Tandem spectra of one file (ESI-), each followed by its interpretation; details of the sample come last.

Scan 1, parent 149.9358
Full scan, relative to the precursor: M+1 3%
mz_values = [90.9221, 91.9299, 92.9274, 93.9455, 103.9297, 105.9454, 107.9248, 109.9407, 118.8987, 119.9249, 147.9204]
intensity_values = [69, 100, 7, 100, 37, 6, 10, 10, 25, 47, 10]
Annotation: Likely inorganic or metal-containing ion. Retention time: 1019 s. Collision energy 21.5.

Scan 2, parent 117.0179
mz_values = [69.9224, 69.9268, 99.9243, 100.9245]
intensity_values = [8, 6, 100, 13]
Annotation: Likely inorganic or metal-containing ion. The spectrum may be mixed. Retention time: 1019 s. Collision energy 21.5.

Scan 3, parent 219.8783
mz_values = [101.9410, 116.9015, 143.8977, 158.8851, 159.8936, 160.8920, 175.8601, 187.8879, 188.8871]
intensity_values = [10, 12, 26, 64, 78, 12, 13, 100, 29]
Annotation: Likely inorganic or metal-containing ion. Retention time: 1018 s. Collision energy 21.5.

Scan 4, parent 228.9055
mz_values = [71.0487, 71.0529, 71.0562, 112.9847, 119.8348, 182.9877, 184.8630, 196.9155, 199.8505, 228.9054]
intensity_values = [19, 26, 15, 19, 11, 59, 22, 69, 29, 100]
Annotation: Likely inorganic or metal-containing ion. Retention time: 1019 s. Collision energy 21.5.

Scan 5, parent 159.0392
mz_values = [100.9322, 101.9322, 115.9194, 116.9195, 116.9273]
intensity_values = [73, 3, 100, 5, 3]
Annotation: Likely inorganic or metal-containing ion. The spectrum may be mixed. Retention time: 1021 s. Collision energy 21.5.

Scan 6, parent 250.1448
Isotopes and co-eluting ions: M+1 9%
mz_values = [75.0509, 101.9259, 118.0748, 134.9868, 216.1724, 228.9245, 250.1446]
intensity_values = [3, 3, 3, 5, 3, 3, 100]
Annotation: Likely inorganic or metal-containing ion. A better scan would help confirm this. Retention time: 1020 s. Collision energy 21.5.

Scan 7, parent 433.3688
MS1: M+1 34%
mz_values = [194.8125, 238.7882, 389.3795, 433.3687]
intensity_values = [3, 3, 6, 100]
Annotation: Composition C28H49O3-; not identified further. Retention time: 1019 s. Collision energy 21.5.

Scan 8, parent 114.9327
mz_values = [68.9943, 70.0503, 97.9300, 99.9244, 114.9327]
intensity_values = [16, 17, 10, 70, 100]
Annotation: Likely inorganic or metal-containing ion. A better scan would help confirm this. Retention time: 1019 s. Collision energy 21.5.

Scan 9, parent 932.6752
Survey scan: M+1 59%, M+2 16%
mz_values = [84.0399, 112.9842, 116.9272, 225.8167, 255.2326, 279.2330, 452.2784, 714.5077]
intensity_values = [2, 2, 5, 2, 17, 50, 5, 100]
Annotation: Best ion formula, uncertain: C54H95NO9P-. Retention time: 1017 s. Collision energy 21.5.
Annotated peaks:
- 714.5077 C39H73NO8P-
- 452.2784 C21H43NO7P-
- 279.2330 C18H31O2-
- 255.2326 C16H31O2-

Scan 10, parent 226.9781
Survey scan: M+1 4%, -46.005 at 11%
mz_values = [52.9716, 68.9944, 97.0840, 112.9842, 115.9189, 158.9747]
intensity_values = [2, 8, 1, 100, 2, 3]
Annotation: Likely inorganic or metal-containing ion. A better scan would help confirm this. Retention time: 1018 s. Collision energy 21.5.

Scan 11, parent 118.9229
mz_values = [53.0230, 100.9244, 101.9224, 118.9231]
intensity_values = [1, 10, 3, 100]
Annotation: Likely inorganic or metal-containing ion. A better scan would help confirm this. The spectrum may be mixed. Retention time: 1018 s. Collision energy 21.5.

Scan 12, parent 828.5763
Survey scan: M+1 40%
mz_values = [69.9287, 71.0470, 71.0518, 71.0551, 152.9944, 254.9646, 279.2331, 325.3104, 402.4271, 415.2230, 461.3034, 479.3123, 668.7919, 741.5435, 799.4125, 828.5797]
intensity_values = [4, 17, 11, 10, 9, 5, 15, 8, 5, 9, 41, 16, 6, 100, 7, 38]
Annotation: Tentatively the lipid PE 38:3 (C43H80NO8P, [M+CH3COO]-). Another ion of the same compound would help confirm this. Retention time: 1020 s. Collision energy 21.5.
Annotated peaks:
- 828.5797 precursor
- 741.5435 C42H78O8P- (C3H5NO2 lost)
- 461.3034 C24H46O6P-
- 325.3104 C21H41O2-
- 279.2331 C18H31O2-

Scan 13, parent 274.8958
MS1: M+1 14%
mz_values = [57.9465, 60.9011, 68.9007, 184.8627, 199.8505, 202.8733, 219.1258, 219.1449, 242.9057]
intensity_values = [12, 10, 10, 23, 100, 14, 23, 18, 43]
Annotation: Likely inorganic or metal-containing ion. Retention time: 1020 s. Collision energy 21.5.

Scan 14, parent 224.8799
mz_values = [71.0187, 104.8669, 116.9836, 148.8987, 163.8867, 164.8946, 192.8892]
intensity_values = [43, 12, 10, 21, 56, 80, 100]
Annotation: Likely inorganic or metal-containing ion. Retention time: 1018 s. Collision energy 21.5.

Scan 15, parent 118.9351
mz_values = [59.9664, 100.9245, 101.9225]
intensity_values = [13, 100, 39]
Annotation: Likely inorganic or metal-containing ion. A better scan would help confirm this. The spectrum may be mixed. Retention time: 1021 s. Collision energy 21.5.

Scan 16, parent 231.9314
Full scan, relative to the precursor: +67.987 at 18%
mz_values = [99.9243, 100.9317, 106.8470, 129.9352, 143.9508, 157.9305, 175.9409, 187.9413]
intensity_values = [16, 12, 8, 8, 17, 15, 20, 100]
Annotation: Likely inorganic or metal-containing ion. Retention time: 1019 s. Collision energy 21.5.

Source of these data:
Organism: Solanum lycopersicum
MS platform: Thermo Q Exactive Plus Orbitrap
Sample: strain: Moneymaker; method: C30 reversed phase, negative mode; material: roots; extract: isopropanol/chloroform/methanol lipid extraction; treatment: control (no waterlogging); chromatography: Reversed phase; Thermo Accucore C30 (150 x 2.1mm,2.6um)
Study: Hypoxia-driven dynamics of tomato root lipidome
